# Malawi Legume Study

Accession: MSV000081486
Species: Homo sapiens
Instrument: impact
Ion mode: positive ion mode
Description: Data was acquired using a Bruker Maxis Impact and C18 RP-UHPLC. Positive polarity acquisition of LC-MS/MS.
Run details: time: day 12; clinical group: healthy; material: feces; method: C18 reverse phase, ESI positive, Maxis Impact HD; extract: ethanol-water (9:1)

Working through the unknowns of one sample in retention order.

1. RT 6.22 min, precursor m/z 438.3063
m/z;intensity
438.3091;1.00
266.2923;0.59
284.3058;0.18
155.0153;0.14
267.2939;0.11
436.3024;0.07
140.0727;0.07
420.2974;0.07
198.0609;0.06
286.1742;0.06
Precursor loses H2O to 420.2974. No confident formula. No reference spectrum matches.

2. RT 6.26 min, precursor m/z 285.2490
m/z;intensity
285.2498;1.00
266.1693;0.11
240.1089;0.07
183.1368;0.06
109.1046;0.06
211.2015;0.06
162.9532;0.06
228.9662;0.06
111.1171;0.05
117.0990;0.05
No confident formula. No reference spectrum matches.

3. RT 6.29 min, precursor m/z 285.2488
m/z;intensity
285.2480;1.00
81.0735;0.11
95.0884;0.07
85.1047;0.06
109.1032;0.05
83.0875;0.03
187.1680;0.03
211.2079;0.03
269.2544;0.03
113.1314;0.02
No confident formula. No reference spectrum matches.

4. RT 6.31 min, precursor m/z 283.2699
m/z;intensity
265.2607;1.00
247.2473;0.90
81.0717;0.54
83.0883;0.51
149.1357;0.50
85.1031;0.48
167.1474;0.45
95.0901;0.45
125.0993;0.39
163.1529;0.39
Precursor loses H2O to 265.2607, 2 H2O to 247.2473. No confident formula. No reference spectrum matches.

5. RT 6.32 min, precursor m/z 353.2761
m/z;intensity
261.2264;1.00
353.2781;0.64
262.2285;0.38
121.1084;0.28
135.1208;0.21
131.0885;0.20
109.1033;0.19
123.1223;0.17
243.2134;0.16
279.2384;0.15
No confident formula. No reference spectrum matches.

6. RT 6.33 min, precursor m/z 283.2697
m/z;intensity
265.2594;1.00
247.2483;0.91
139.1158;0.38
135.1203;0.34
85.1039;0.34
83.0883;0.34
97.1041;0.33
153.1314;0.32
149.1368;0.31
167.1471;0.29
Precursor loses H2O to 265.2594, 2 H2O to 247.2483. No confident formula. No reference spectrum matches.

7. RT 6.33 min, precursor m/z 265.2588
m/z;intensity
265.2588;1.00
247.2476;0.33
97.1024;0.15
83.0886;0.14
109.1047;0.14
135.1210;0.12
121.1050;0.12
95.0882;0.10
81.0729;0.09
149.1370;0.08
Precursor loses H2O to 247.2476. No confident formula. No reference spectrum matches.

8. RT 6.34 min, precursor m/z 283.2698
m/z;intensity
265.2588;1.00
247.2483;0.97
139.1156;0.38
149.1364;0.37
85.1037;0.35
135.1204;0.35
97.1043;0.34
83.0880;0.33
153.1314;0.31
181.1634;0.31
Precursor loses H2O to 265.2588, 2 H2O to 247.2483. No confident formula. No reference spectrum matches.

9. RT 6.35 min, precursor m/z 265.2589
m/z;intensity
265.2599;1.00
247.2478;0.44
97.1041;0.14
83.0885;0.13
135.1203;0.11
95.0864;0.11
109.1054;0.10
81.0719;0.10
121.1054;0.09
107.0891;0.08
Precursor loses H2O to 247.2478. No confident formula. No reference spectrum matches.

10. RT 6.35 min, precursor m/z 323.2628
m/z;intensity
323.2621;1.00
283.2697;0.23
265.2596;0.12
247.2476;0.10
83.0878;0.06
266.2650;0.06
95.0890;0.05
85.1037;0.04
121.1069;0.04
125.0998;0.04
No confident formula. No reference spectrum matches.

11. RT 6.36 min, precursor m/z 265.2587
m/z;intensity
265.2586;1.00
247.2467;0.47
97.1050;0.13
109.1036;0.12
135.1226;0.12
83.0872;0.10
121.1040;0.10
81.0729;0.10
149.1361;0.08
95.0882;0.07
Precursor loses H2O to 247.2467. No confident formula. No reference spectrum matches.

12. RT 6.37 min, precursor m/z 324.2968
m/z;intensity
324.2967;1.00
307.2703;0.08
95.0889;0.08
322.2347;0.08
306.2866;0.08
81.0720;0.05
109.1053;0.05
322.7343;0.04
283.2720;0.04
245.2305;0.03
Precursor loses NH3 to 307.2703, H2O to 306.2866. No confident formula. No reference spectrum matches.

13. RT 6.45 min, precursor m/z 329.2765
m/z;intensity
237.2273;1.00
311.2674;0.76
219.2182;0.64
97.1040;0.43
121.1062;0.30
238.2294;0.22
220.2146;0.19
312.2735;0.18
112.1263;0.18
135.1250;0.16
Precursor loses H2O to 311.2674. No confident formula. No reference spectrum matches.

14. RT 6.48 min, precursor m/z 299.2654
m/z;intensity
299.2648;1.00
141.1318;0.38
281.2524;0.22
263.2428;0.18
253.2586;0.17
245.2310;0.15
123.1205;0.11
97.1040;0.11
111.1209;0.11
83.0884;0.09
Precursor loses 2 H2O to 263.2428, CH2O2 to 253.2586. No confident formula. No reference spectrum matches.

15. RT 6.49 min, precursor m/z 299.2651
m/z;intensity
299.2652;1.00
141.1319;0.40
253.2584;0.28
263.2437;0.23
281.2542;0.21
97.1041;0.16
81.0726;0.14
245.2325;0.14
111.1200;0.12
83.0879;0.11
Precursor loses H2O to 281.2542, 2 H2O to 263.2437, CH2O2 to 253.2584, 3 H2O to 245.2325. No confident formula. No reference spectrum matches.

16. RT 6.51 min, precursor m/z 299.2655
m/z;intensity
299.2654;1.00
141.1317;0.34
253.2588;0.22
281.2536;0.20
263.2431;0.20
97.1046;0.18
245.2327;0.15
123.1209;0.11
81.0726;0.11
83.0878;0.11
Precursor loses H2O to 281.2536, 2 H2O to 263.2431, CH2O2 to 253.2588, 3 H2O to 245.2327. No confident formula. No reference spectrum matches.

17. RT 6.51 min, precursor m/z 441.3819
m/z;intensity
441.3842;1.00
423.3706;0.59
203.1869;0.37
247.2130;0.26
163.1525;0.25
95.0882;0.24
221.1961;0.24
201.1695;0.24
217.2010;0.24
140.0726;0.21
Precursor loses H2O to 423.3706. Formula candidates: C24H49N4O3+ (50% of fragment height). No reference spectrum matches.

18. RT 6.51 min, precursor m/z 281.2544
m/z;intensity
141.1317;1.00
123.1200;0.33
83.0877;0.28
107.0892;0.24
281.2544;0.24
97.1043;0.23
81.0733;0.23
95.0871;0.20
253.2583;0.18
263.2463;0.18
Possibly a dimer of the ion at 141.1317. Precursor loses CO to 253.2583. No confident formula. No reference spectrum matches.

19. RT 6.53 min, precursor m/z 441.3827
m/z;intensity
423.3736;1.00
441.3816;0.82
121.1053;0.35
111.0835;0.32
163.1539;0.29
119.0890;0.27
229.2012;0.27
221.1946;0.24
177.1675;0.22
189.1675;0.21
Precursor loses H2O to 423.3736. No confident formula. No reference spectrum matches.

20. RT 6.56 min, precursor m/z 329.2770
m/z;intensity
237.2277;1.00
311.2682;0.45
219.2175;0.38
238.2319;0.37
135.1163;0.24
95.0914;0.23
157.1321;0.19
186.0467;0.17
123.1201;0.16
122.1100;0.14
Precursor loses H2O to 311.2682. No confident formula. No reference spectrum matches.

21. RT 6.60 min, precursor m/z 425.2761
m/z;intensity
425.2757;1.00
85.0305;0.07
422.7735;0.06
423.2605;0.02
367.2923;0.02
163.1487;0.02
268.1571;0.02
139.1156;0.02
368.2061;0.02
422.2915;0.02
By mass alone: 163.1487 C12H19+. No confident formula. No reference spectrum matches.

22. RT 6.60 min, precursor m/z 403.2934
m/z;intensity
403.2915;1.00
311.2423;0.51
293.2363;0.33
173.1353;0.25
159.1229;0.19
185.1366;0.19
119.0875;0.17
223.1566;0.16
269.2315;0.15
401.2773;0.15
By mass alone: 159.1229 C6H15N4O+. No confident formula. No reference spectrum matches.

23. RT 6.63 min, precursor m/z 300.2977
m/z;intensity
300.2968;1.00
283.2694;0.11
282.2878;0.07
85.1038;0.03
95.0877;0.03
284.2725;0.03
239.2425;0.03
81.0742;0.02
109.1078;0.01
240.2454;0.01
Precursor loses NH3 to 283.2694, H2O to 282.2878. No confident formula. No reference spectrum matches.

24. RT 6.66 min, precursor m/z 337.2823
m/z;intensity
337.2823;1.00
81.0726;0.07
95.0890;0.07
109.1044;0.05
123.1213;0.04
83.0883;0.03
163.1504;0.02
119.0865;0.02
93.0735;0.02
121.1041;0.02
By mass alone: 119.0865 C9H11+. No confident formula. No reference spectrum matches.

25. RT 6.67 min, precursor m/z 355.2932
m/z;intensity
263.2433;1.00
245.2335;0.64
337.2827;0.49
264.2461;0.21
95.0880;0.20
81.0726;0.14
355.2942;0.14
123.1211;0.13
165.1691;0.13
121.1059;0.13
Precursor loses H2O to 337.2827. No confident formula. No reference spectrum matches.

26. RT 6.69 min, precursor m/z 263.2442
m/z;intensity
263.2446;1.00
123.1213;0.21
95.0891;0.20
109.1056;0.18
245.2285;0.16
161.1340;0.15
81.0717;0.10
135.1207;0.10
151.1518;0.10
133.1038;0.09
No confident formula. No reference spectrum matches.

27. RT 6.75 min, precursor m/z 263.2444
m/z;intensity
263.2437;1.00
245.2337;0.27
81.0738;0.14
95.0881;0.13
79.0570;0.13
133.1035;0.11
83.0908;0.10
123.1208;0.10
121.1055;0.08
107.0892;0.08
Precursor loses H2O to 245.2337. No confident formula. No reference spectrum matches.

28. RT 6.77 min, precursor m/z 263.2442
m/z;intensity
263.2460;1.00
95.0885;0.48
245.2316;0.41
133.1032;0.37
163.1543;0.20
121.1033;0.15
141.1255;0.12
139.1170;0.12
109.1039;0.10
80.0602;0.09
By mass alone: 163.1543 C6H19N4O+. No confident formula. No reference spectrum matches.

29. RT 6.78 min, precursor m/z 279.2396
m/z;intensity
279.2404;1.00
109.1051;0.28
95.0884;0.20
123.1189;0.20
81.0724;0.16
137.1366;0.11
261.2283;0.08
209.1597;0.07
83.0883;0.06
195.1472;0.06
Precursor loses H2O to 261.2283. No confident formula. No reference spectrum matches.

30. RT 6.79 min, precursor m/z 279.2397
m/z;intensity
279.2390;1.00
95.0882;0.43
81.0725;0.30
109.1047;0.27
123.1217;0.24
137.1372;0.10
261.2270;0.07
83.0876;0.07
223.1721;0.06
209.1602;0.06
No confident formula. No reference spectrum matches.

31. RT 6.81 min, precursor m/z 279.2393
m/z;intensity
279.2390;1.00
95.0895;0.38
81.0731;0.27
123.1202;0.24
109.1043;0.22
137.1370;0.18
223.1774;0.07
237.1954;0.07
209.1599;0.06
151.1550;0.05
Precursor loses C4H8 to 223.1774. No confident formula. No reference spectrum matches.

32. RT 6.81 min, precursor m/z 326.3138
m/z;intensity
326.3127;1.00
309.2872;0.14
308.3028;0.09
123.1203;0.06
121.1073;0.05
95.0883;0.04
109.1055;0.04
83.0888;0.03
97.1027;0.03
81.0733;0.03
Precursor loses NH3 to 309.2872, H2O to 308.3028. No confident formula. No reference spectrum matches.

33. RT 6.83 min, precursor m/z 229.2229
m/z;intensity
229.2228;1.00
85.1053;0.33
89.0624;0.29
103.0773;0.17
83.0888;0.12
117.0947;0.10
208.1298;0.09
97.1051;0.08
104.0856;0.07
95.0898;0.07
No confident formula. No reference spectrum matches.

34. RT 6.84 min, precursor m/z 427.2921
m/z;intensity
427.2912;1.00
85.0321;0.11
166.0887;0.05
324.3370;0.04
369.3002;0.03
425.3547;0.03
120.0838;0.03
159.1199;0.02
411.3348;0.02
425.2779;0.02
No confident formula. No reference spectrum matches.
